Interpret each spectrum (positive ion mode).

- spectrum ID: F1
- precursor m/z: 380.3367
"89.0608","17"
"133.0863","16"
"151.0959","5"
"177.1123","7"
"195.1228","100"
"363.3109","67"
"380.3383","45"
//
[M+NH4]+ of C20H42O5; probably 3,6,9,12-Tetraoxatetracosan-1-ol, CCCCCCCCCCCCOCCOCCOCCOCCO or a near isomer. Class: Organooxygen compounds. Estimated probability 0.79. Elutes at 1.7 min.
Possible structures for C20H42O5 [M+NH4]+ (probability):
- 3,6,9,12-Tetraoxatetracosan-1-ol, CCCCCCCCCCCCOCCOCCOCCOCCO: 0.79
- 2-[2-[2-[2-(3-methylundecoxy)ethoxy]ethoxy]ethoxy]ethanol, CCCCCCCCC(C)CCOCCOCCOCCOCCO: 0.04
- none of these: 0.17
Peak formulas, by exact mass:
- 151.0959 C6H15O4+
- 195.1228 C8H19O5+ loss of C12H27N
- 363.3109 C20H43O5+ loss of NH3
- 380.3383 precursor

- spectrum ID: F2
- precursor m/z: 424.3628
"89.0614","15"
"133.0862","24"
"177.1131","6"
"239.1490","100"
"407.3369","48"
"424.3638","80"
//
[M+NH4]+ of C22H46O6; probably Laureth-5, CCCCCCCCCCCCOCCOCCOCCOCCOCCO or a near isomer. Estimated probability 0.78. Elutes at 1.7 min.
Possible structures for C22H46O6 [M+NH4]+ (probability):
- Laureth-5, CCCCCCCCCCCCOCCOCCOCCOCCOCCO: 0.78
- CCCCCCCCCCC(C)OCCOCCOCCOCCOCCO: 0.04
- none of these: 0.18
Peak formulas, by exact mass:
- 239.1490 C10H23O6+ loss of C12H27N
- 407.3369 C22H47O6+ loss of NH3
- 424.3638 precursor

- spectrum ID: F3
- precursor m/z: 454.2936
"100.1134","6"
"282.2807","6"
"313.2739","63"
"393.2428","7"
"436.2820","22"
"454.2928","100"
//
Tentatively the lipid LPE 16:0 (C21H44NO7P, [M+H]+). Estimated probability 0.60. Elutes at 1.7 min.
Peak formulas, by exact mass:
- 282.2807 C18H36NO+ loss of C3H9O6P
- 313.2739 C19H37O3+ loss of C2H8NO4P
- 393.2428 C19H38O6P+ loss of C2H7NO
- 436.2820 C21H43NO6P+ loss of H2O
- 454.2928 precursor

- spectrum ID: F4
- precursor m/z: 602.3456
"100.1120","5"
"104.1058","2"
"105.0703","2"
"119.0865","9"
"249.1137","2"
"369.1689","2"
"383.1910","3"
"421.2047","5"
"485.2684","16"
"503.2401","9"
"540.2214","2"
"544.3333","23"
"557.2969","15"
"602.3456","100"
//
Low-mass fragments fit 119.0865 C9H11+, 105.0703 C8H9+, 104.1058 C5H14NO+, 100.1120 C6H14N+. No formula scored well. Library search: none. Elutes at 1.7 min.

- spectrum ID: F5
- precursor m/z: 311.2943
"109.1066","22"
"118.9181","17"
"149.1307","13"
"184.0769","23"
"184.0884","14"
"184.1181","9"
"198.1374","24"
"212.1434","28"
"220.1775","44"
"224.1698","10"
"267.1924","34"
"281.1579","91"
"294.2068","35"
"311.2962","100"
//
Ion formula probably C20H39O2+. A better scan would help confirm this. Much of the strong signal is not assigned to this ion. Elutes at 1.8 min.

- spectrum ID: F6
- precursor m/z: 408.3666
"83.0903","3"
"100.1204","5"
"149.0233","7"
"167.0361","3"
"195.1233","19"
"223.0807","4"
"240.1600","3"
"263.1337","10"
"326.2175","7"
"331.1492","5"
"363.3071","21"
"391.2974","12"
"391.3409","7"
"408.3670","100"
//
Composition C22H50NO5+; not identified further. A better scan would help confirm this. Elutes at 1.8 min.

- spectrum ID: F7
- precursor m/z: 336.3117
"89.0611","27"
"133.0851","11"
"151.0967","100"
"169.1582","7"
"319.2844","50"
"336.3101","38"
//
[M+NH4]+ of C18H38O4; probably Triethylene Glycol Monododecyl Ether, CCCCCCCCCCCCOCCOCCOCCO or a near isomer. Estimated probability 0.80. Elutes at 1.9 min.
Possible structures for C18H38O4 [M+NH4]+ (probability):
- Triethylene Glycol Monododecyl Ether, CCCCCCCCCCCCOCCOCCOCCO: 0.80
- 2-[2-[2-(10-methylundecoxy)ethoxy]ethoxy]ethanol, CC(C)CCCCCCCCCOCCOCCOCCO: 0.03
- none of these: 0.17
Peak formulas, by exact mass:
- 151.0967 C6H15O4+ loss of C12H27N
- 169.1582 C11H21O+ loss of C7H21NO3
- 319.2844 C18H39O4+ loss of NH3
- 336.3101 precursor

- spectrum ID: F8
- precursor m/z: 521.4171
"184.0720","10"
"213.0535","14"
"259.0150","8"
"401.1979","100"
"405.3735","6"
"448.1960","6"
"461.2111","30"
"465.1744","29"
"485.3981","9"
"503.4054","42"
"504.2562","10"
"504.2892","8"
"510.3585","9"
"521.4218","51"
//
Ion formula probably C32H57O5+. A better scan would help confirm this. Elutes at 1.9 min.

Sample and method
Species: Homo sapiens
Clinical group: healthy control
Treatment: rest
Material: plasma
Method: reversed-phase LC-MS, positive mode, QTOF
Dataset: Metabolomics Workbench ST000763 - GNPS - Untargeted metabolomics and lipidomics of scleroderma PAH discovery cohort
